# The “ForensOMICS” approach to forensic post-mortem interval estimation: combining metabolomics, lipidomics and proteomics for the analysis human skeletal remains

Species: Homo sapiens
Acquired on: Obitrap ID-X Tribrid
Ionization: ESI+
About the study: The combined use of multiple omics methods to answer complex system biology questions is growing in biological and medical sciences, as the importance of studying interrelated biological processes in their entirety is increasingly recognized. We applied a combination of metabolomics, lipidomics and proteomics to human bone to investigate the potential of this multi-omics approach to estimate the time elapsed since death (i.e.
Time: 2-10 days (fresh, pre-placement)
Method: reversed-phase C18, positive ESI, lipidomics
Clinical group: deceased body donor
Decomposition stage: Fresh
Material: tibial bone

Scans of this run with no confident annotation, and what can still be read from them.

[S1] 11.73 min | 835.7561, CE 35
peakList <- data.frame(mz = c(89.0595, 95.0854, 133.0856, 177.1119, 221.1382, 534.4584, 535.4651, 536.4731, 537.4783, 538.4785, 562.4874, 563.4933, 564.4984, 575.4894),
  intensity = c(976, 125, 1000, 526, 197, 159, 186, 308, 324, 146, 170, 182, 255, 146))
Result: Tentative composition C52H100NO6+. The selected precursor is its M+1 isotope peak. The spectrum may be mixed.

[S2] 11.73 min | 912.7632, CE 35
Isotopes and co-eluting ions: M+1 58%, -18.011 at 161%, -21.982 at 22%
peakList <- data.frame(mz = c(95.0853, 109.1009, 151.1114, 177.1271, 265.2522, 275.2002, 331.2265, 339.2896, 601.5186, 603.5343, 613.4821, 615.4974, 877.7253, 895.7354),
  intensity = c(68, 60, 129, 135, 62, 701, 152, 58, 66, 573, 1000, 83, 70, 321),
  assignment = c("C7H11+", "C8H13+", "C10H15O+", "C12H17O+", "C18H33O+", "C18H27O2+", "C21H31O3+", "C21H39O3+", "C39H69O4+", "C39H71O4+", "C39H65O5+", "C39H67O5+", "C57H97O6+ loss of H2O + NH3", "C57H99O7+ loss of NH3"))
Result: Tentative composition C57H102NO7+.

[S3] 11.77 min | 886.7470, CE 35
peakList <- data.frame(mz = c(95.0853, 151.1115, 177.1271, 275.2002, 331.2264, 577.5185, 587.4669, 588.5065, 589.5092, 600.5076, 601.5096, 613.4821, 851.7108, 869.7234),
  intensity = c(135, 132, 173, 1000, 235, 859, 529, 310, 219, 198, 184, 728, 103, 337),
  assignment = c("C7H11+", "C10H15O+", "C12H17O+", "C18H27O2+", "C21H31O3+", "C37H69O4+", "C37H63O5+", NA, NA, "C39H68O4+•", NA, "C39H65O5+", "C55H95O6+ loss of H2O + NH3", "C55H97O7+ loss of NH3"))
Result: Tentative composition C55H100NO7+. The spectrum may be mixed.

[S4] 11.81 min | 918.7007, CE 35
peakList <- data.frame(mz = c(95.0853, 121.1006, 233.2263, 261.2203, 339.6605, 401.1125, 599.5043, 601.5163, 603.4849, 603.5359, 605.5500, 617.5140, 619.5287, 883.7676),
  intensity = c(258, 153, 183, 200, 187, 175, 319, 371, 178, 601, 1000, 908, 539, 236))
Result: Low-mass fragments fit 121.1006 C9H13+, 95.0853 C7H11+. No confident formula. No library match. The spectrum may be mixed.

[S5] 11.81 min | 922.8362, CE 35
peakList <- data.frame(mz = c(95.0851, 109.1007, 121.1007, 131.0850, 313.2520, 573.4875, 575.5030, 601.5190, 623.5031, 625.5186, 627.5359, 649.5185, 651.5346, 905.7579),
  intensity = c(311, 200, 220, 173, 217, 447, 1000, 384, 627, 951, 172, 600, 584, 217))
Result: Tentative composition C57H110NO7+. The selected precursor is its M+2 isotope peak. The spectrum may be mixed.

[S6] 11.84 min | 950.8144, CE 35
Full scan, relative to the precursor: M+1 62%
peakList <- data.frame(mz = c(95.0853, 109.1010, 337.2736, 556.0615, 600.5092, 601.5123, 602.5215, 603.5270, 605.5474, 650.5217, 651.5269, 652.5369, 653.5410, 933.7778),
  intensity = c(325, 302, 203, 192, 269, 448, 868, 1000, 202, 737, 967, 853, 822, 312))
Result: The ion is C61H108NO6+. A better scan would help confirm this.

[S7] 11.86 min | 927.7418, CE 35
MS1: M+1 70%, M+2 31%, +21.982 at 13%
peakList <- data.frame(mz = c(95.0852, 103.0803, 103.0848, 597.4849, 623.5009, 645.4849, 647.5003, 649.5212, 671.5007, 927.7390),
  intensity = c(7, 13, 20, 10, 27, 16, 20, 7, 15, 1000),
  assignment = c("C7H11+", NA, NA, NA, NA, NA, NA, NA, "C43H68NaO4+", "C59H100NaO6+ precursor"))
Result: C59H100NaO6+; most likely C59H100O6 as [M+Na]+. No structure assigned.

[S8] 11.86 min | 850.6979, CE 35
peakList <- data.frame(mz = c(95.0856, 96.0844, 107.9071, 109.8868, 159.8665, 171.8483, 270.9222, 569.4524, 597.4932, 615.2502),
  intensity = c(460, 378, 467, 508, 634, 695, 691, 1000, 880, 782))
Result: Tentative composition C55H93O6+. The selected precursor is its M+1 isotope peak. The spectrum may be mixed.

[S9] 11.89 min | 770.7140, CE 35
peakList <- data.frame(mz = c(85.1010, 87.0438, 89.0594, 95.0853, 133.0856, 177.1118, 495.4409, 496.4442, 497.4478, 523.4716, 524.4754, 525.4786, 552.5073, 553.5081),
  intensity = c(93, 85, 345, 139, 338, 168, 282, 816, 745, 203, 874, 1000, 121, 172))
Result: Low-mass fragments fit 133.0856 C6H13O3+, 95.0853 C7H11+, 89.0594 C4H9O2+, 87.0438 C4H7O2+, 85.1010 C6H13+. No confident formula. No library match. The spectrum may be mixed.

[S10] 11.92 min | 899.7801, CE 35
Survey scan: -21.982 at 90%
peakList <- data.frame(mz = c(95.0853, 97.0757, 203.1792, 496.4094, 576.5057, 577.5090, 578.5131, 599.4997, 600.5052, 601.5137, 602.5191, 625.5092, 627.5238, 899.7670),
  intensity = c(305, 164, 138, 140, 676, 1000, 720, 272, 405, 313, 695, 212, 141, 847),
  assignment = c("C7H11+", "C5H9N2+", "C15H23+", NA, NA, NA, "C36H68NO4+", NA, NA, "C34H69N2O6+", NA, NA, NA, NA))
Result: The ion is C56H103N2O6+. This ion alone may not settle the call.

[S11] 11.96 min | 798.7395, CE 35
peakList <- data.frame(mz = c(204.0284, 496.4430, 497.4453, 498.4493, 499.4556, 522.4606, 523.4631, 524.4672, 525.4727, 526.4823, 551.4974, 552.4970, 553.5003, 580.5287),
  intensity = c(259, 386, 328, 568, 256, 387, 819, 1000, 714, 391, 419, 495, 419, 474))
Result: No confident formula. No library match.

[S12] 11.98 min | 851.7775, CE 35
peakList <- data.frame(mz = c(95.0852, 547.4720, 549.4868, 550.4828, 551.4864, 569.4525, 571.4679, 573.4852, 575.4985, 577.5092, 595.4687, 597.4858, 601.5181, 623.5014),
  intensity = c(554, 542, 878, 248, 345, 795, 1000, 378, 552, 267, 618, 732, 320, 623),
  assignment = c("C7H11+", NA, "C35H65O4+", "C34H64NO4+", NA, "C32H61N2O6+", "C32H63N2O6+", NA, "C32H67N2O6+", NA, NA, NA, NA, NA))
Result: Tentative composition C52H103N2O6+. This ion alone may not settle the call. The spectrum may be mixed.

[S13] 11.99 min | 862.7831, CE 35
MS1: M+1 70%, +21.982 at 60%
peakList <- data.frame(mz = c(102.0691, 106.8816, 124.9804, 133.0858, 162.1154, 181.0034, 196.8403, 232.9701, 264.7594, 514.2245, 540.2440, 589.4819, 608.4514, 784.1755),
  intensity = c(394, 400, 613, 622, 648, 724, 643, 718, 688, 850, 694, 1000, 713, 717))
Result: Tentative composition C54H104NO6+. A better scan would help confirm this. Some main peaks are unassigned, so the spectrum may be mixed.

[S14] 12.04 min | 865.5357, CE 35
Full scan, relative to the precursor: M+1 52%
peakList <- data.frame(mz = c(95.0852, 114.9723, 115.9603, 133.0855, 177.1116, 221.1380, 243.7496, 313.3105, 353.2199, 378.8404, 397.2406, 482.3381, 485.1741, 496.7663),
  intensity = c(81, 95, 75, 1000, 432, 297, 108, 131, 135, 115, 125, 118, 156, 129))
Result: Low-mass fragments fit 133.0855 C6H13O3+, 95.0852 C7H11+. No confident formula. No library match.

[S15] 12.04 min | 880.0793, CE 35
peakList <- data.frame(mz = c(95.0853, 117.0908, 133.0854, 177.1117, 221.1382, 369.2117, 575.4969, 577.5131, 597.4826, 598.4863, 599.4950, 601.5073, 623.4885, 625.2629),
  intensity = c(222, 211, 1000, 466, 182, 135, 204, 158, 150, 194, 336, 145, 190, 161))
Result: Low-mass fragments fit 133.0854 C6H13O3+, 117.0908 C6H13O2+, 95.0853 C7H11+. No confident formula. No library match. The spectrum may be mixed.

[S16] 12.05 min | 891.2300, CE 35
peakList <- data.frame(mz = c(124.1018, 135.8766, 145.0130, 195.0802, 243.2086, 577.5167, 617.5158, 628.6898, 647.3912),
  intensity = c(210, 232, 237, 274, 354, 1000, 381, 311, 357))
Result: Tentative composition C42H44NaO20+. Some main peaks are unassigned, so the spectrum may be mixed.

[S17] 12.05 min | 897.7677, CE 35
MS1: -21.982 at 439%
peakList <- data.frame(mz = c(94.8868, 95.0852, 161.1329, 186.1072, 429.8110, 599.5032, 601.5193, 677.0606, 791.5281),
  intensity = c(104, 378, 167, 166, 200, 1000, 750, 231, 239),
  assignment = c(NA, "C7H11+", "C12H17+", NA, NA, "C39H67O4+", "C39H69O4+", NA, NA))
Result: C61H101O4+; most likely C61H104O6 as [M+H-2H2O]+. No structure assigned.

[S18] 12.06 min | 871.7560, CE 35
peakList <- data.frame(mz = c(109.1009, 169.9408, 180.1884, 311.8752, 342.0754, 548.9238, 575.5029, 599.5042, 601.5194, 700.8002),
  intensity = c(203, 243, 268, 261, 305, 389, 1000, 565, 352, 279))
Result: The ion is C55H100NO6+. The selected precursor is its M+1 isotope peak.

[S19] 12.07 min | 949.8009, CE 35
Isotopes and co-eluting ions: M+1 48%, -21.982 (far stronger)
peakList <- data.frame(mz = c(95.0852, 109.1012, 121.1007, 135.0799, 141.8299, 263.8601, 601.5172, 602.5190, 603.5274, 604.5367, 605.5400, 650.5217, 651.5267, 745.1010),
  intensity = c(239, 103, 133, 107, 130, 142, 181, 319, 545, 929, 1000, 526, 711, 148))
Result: The ion is C61H106NO6+. The selected precursor is its M+1 isotope peak.

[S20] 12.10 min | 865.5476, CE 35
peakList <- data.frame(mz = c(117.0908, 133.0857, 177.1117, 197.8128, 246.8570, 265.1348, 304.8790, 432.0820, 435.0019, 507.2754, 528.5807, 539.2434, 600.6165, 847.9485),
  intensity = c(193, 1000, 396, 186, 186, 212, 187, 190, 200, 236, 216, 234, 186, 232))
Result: Low-mass fragments fit 133.0857 C6H13O3+, 117.0908 C6H13O2+. No confident formula. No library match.

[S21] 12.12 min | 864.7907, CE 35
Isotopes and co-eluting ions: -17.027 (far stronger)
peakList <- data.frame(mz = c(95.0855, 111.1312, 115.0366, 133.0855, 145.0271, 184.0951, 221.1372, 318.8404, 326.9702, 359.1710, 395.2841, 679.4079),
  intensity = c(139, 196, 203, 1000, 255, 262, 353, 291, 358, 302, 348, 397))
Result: Tentative composition C54H104NO6+. The selected precursor is its M+2 isotope peak.

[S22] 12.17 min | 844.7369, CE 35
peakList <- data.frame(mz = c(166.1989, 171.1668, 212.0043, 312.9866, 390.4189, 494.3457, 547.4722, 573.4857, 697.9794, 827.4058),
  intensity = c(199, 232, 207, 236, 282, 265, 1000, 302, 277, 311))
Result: Tentative composition C53H98NO6+. The spectrum may be mixed.

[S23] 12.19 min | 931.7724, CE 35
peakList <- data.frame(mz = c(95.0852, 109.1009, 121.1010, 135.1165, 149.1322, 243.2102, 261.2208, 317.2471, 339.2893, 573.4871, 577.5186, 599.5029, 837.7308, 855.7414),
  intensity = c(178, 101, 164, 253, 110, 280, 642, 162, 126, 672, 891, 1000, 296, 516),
  assignment = c("C7H11+", "C8H13+", "C9H13+", "C10H15+", "C11H17+", "C18H27+", "C18H29O+", "C21H33O2+", "C21H39O3+", "C37H65O4+", "C37H69O4+", "C39H67O4+", NA, NA))
Result: Tentative composition C59H104NaO6+.

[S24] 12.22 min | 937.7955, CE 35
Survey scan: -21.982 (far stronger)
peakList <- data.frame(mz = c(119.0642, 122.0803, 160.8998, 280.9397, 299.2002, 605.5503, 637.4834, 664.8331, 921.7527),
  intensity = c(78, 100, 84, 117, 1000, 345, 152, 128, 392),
  assignment = c(NA, "C4H12NO3+", NA, NA, "C20H27O2+", "C39H73O4+", "C41H65O5+", NA, NA))
Result: Tentative composition C59H105N2O6+. This ion alone may not settle the call.

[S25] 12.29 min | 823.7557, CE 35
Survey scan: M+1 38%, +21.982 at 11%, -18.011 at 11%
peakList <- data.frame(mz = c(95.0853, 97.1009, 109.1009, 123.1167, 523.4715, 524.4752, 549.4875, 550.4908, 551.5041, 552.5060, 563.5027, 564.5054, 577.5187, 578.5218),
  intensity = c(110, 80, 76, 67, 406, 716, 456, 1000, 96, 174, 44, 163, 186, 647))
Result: The ion is C51H100NO6+. The selected precursor is its M+1 isotope peak.

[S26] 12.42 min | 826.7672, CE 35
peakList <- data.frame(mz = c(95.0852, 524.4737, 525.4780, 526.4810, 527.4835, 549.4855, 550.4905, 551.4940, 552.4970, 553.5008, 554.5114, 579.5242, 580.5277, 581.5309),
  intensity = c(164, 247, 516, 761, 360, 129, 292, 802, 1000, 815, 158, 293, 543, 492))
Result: Low-mass fragments fit 95.0852 C7H11+. No confident formula. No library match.

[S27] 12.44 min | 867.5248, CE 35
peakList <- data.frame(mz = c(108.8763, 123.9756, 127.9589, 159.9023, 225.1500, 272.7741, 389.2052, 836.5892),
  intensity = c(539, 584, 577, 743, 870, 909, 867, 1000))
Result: Tentative composition C48H76NaO12+. A better scan would help confirm this. Some main peaks are unassigned, so the spectrum may be mixed.

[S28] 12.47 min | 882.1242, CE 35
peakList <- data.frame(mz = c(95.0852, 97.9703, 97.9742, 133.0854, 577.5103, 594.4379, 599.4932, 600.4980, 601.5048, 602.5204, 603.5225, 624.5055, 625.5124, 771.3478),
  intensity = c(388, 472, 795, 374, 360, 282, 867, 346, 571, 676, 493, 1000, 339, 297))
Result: Low-mass fragments fit 133.0854 C6H13O3+, 95.0852 C7H11+. No confident formula. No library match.

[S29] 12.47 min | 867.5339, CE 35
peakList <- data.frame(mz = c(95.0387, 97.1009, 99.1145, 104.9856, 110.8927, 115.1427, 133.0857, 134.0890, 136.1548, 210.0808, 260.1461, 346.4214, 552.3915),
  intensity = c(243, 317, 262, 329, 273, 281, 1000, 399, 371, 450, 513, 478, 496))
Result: Low-mass fragments fit 133.0857 C6H13O3+, 97.1009 C7H13+. No confident formula. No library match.
